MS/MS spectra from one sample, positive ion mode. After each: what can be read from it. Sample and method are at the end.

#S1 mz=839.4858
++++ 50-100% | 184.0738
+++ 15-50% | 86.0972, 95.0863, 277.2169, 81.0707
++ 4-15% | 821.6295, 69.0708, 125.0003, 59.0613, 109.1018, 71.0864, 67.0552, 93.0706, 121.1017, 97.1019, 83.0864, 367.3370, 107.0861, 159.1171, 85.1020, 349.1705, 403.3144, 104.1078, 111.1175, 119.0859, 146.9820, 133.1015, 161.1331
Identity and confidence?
Fragments with one fitting formula: 161.1331 C12H17+, 133.1015 C10H13+, 121.1017 C9H13+, 119.0859 C9H11+, 111.1175 C8H15+, 109.1018 C8H13+, 107.0861 C8H11+, 104.1078 C5H14NO+, 97.1019 C7H13+, 95.0863 C7H11+, 93.0706 C7H9+, 86.0972 C5H12N+, 85.1020 C6H13+, 83.0864 C6H11+, 81.0707 C6H9+, 71.0864 C5H11+, 69.0708 C5H9+, 67.0552 C5H7+, 59.0613 C2H7N2+. RT 15.0 min.

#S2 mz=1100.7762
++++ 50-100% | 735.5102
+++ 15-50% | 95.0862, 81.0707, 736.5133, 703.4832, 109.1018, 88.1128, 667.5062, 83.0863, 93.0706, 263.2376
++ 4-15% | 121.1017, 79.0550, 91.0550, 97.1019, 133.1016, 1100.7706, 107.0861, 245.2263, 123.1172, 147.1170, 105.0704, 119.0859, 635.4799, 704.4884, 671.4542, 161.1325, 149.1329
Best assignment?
Fragments with one fitting formula: 149.1329 C11H17+, 133.1016 C10H13+, 123.1172 C9H15+, 121.1017 C9H13+, 119.0859 C9H11+, 109.1018 C8H13+, 107.0861 C8H11+, 105.0704 C8H9+, 97.1019 C7H13+, 95.0862 C7H11+, 93.0706 C7H9+, 91.0550 C7H7+, 88.1128 C5H14N+, 83.0863 C6H11+, 81.0707 C6H9+, 79.0550 C6H7+. RT 14.9 min.

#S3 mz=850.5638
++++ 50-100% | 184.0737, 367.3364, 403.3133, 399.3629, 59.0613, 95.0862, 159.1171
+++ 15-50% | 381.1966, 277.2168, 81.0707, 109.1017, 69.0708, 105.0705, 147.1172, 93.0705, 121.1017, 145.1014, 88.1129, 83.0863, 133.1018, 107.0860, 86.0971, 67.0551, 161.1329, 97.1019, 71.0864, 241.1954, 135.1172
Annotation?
Fragments with one fitting formula: 135.1172 C10H15+, 133.1018 C10H13+, 121.1017 C9H13+, 109.1017 C8H13+, 107.0860 C8H11+, 105.0705 C8H9+, 97.1019 C7H13+, 95.0862 C7H11+, 93.0705 C7H9+, 88.1129 C5H14N+, 86.0971 C5H12N+, 83.0863 C6H11+, 81.0707 C6H9+, 71.0864 C5H11+, 69.0708 C5H9+, 67.0551 C5H7+, 59.0613 C2H7N2+. RT 14.9 min.

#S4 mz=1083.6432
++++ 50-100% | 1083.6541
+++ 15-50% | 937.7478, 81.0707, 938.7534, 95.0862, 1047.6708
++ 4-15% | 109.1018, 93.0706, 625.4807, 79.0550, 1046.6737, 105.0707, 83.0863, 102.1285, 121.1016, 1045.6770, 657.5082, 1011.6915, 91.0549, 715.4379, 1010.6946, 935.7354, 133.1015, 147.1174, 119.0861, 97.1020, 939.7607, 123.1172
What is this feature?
Neutral losses: HCl to 1047.6708. Fragments with one fitting formula: 147.1174 C11H15+, 123.1172 C9H15+, 121.1016 C9H13+, 119.0861 C9H11+, 109.1018 C8H13+, 105.0707 C8H9+, 102.1285 C6H16N+, 97.1020 C7H13+, 95.0862 C7H11+, 93.0706 C7H9+, 91.0549 C7H7+, 83.0863 C6H11+, 81.0707 C6H9+, 79.0550 C6H7+. Commonly read as 91.0549 (benzyl or tropylium), though other structures fit. RT 14.9 min.

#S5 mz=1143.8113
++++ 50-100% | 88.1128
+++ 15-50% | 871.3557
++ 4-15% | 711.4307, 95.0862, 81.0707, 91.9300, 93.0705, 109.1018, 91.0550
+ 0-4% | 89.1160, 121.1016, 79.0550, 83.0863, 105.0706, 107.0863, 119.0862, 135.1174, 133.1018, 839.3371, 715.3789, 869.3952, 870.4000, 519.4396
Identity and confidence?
Fragments with one fitting formula: 95.0862 C7H11+, 88.1128 C5H14N+, 81.0707 C6H9+. RT 15.0 min.

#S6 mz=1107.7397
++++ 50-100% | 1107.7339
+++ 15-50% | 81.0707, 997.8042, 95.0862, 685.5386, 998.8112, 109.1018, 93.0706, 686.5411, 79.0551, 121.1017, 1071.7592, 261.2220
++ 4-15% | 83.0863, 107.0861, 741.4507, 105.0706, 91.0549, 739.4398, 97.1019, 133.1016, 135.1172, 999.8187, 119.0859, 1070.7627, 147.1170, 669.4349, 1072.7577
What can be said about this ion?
Fragments with one fitting formula: 135.1172 C10H15+, 133.1016 C10H13+, 121.1017 C9H13+, 119.0859 C9H11+, 109.1018 C8H13+, 107.0861 C8H11+, 105.0706 C8H9+, 97.1019 C7H13+, 95.0862 C7H11+, 93.0706 C7H9+, 91.0549 C7H7+, 83.0863 C6H11+, 81.0707 C6H9+, 79.0551 C6H7+. Commonly read as 91.0549 (benzyl or tropylium), though other structures fit. RT 15.0 min.

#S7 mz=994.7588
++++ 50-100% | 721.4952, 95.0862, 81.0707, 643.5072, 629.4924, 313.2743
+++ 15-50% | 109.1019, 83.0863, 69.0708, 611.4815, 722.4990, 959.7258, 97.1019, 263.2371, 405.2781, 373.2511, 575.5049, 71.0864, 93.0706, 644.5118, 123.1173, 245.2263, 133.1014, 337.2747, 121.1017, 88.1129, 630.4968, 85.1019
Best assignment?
Neutral losses: H2O + NH3 to 959.7258. Fragments with one fitting formula: 123.1173 C9H15+, 121.1017 C9H13+, 109.1019 C8H13+, 97.1019 C7H13+, 95.0862 C7H11+, 93.0706 C7H9+, 88.1129 C5H14N+, 85.1019 C6H13+, 83.0863 C6H11+, 81.0707 C6H9+, 71.0864 C5H11+, 69.0708 C5H9+. RT 15.0 min.

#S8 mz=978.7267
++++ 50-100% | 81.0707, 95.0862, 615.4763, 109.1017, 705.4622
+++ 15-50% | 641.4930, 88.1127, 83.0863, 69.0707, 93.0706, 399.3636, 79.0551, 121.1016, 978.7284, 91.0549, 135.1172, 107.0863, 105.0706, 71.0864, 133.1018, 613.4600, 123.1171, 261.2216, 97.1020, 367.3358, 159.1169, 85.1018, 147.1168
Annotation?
Fragments with one fitting formula: 135.1172 C10H15+, 133.1018 C10H13+, 121.1016 C9H13+, 109.1017 C8H13+, 107.0863 C8H11+, 105.0706 C8H9+, 97.1020 C7H13+, 95.0862 C7H11+, 93.0706 C7H9+, 91.0549 C7H7+, 88.1127 C5H14N+, 85.1018 C6H13+, 83.0863 C6H11+, 81.0707 C6H9+, 79.0551 C6H7+, 71.0864 C5H11+, 69.0707 C5H9+. Commonly read as 91.0549 (benzyl or tropylium), though other structures fit. RT 14.9 min.

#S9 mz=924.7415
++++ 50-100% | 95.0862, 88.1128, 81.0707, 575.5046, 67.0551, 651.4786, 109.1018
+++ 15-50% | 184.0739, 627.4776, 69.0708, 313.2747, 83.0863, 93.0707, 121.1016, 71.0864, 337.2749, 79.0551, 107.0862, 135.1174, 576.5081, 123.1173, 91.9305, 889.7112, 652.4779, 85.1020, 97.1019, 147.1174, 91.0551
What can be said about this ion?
Neutral losses: H2O + NH3 to 889.7112. Fragments with one fitting formula: 147.1174 C11H15+, 135.1174 C10H15+, 123.1173 C9H15+, 121.1016 C9H13+, 109.1018 C8H13+, 107.0862 C8H11+, 97.1019 C7H13+, 95.0862 C7H11+, 93.0707 C7H9+, 91.0551 C7H7+, 88.1128 C5H14N+, 85.1020 C6H13+, 83.0863 C6H11+, 81.0707 C6H9+, 79.0551 C6H7+, 71.0864 C5H11+, 69.0708 C5H9+, 67.0551 C5H7+. Commonly read as 91.0551 (benzyl or tropylium), though other structures fit. RT 14.9 min.

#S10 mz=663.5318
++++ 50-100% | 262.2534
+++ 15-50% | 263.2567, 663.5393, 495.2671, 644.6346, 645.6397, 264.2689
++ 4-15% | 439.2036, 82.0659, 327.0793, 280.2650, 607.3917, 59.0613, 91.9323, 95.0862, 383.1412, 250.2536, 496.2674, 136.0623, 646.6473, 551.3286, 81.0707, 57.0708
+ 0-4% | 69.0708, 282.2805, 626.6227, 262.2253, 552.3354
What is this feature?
Fragments with one fitting formula: 95.0862 C7H11+, 82.0659 C5H8N+, 81.0707 C6H9+, 59.0613 C2H7N2+. RT 14.9 min.

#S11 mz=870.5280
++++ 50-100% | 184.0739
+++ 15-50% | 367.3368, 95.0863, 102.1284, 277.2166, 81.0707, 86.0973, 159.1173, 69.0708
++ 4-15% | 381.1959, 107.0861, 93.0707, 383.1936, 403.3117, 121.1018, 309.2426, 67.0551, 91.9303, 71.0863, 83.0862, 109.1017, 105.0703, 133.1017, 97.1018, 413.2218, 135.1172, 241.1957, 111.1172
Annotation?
Best ion formula, uncertain: C47H78NNaO10P+. This ion alone may not settle the call. Confidence 0.55. RT 14.9 min.
Peak formulas, by exact mass: 67.0551 C5H7+; 69.0708 C5H9+; 71.0863 C5H11+; 81.0707 C6H9+; 83.0862 C6H11+; 86.0973 C5H12N+; 93.0707 C7H9+; 95.0863 C7H11+; 97.1018 C7H13+; 102.1284 C6H16N+; 105.0703 C8H9+; 107.0861 C8H11+; 109.1017 C8H13+; 111.1172 C8H15+; 121.1018 C9H13+; 133.1017 C10H13+; 135.1172 C10H15+; 159.1173 C12H15+

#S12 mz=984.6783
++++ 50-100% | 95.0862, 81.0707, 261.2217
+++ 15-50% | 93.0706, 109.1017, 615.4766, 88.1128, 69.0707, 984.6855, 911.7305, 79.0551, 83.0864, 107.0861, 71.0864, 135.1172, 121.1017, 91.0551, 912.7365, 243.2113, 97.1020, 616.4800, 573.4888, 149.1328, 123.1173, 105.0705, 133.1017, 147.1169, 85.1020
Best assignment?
Fragments with one fitting formula: 135.1172 C10H15+, 133.1017 C10H13+, 123.1173 C9H15+, 121.1017 C9H13+, 109.1017 C8H13+, 107.0861 C8H11+, 105.0705 C8H9+, 97.1020 C7H13+, 95.0862 C7H11+, 93.0706 C7H9+, 91.0551 C7H7+, 88.1128 C5H14N+, 85.1020 C6H13+, 83.0864 C6H11+, 81.0707 C6H9+, 79.0551 C6H7+, 71.0864 C5H11+, 69.0707 C5H9+. Commonly read as 91.0551 (benzyl or tropylium), though other structures fit. RT 14.9 min.

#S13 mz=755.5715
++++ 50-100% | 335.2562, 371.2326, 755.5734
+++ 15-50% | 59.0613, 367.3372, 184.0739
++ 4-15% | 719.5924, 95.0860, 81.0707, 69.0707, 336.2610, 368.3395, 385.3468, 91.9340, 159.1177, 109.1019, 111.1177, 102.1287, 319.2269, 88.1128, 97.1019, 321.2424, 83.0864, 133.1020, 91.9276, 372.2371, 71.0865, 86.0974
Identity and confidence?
Fragments with one fitting formula: 159.1177 C12H15+, 133.1020 C10H13+, 111.1177 C8H15+, 109.1019 C8H13+, 102.1287 C6H16N+, 97.1019 C7H13+, 95.0860 C7H11+, 88.1128 C5H14N+, 86.0974 C5H12N+, 83.0864 C6H11+, 81.0707 C6H9+, 71.0865 C5H11+, 69.0707 C5H9+, 59.0613 C2H7N2+. Formula candidates: C42H80N2O7P+, score 0.19. RT 15.0 min.

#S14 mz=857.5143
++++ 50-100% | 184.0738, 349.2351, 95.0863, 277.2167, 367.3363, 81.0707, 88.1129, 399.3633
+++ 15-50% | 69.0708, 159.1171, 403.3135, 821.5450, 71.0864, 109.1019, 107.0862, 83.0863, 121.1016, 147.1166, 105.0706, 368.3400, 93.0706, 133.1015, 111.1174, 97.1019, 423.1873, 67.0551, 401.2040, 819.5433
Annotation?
Neutral losses: HCl to 821.5450. Fragments with one fitting formula: 121.1016 C9H13+, 111.1174 C8H15+, 109.1019 C8H13+, 107.0862 C8H11+, 105.0706 C8H9+, 97.1019 C7H13+, 95.0863 C7H11+, 93.0706 C7H9+, 88.1129 C5H14N+, 83.0863 C6H11+, 81.0707 C6H9+, 71.0864 C5H11+, 69.0708 C5H9+, 67.0551 C5H7+. RT 14.9 min.

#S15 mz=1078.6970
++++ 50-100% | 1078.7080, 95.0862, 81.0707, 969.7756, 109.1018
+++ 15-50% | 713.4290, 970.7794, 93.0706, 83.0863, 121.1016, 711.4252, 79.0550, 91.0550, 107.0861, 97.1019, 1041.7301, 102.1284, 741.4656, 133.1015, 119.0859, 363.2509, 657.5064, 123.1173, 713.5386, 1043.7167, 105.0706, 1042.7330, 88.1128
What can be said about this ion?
Fragments with one fitting formula: 133.1015 C10H13+, 123.1173 C9H15+, 121.1016 C9H13+, 119.0859 C9H11+, 109.1018 C8H13+, 107.0861 C8H11+, 105.0706 C8H9+, 102.1284 C6H16N+, 97.1019 C7H13+, 95.0862 C7H11+, 93.0706 C7H9+, 91.0550 C7H7+, 88.1128 C5H14N+, 83.0863 C6H11+, 81.0707 C6H9+, 79.0550 C6H7+. Commonly read as 91.0550 (benzyl or tropylium), though other structures fit. RT 14.9 min.

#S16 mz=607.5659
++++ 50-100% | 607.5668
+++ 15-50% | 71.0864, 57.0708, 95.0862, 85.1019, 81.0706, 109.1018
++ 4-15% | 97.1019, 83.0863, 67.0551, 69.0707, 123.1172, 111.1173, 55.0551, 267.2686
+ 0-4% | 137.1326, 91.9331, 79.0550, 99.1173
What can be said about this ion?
Likely formula C39H76O5 ([M+H-H2O]+, ion C39H75O4+). Class: Glycerolipids. Confidence 0.88. RT 14.9 min.
Peak formulas, by exact mass: 55.0551 C4H7+; 57.0708 C4H9+; 67.0551 C5H7+; 69.0707 C5H9+; 71.0864 C5H11+; 81.0706 C6H9+; 83.0863 C6H11+; 85.1019 C6H13+; 95.0862 C7H11+; 97.1019 C7H13+; 109.1018 C8H13+; 111.1173 C8H15+; 123.1172 C9H15+; 137.1326 C10H17+; 267.2686 C18H35O+; 607.5668 C39H75O4+ precursor

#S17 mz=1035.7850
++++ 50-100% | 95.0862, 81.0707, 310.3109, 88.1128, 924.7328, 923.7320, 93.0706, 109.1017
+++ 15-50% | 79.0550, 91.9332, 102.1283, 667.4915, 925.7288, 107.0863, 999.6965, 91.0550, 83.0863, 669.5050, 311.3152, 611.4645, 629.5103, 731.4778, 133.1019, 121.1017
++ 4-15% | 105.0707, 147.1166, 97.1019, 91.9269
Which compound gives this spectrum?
Fragments with one fitting formula: 133.1019 C10H13+, 121.1017 C9H13+, 109.1017 C8H13+, 107.0863 C8H11+, 105.0707 C8H9+, 102.1283 C6H16N+, 97.1019 C7H13+, 95.0862 C7H11+, 93.0706 C7H9+, 91.0550 C7H7+, 88.1128 C5H14N+, 83.0863 C6H11+, 81.0707 C6H9+, 79.0550 C6H7+. Commonly read as 91.0550 (benzyl or tropylium), though other structures fit. RT 14.9 min.

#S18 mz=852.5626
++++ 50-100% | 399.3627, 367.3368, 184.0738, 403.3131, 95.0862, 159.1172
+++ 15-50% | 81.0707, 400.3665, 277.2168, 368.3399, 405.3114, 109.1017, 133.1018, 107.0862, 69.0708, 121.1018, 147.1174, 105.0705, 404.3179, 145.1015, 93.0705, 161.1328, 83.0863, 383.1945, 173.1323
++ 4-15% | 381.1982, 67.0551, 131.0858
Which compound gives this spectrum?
Fragments with one fitting formula: 147.1174 C11H15+, 133.1018 C10H13+, 131.0858 C10H11+, 121.1018 C9H13+, 109.1017 C8H13+, 107.0862 C8H11+, 105.0705 C8H9+, 95.0862 C7H11+, 93.0705 C7H9+, 83.0863 C6H11+, 81.0707 C6H9+, 69.0708 C5H9+, 67.0551 C5H7+. RT 14.9 min.

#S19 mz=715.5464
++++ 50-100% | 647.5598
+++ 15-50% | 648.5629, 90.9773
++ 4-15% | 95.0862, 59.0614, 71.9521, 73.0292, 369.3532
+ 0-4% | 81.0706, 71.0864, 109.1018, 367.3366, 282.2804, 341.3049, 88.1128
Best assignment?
Fragments with one fitting formula: 95.0862 C7H11+, 59.0614 C2H7N2+. RT 14.9 min.

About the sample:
Sample origin: Homo sapiens
MS platform: Q-Exactive
Preparation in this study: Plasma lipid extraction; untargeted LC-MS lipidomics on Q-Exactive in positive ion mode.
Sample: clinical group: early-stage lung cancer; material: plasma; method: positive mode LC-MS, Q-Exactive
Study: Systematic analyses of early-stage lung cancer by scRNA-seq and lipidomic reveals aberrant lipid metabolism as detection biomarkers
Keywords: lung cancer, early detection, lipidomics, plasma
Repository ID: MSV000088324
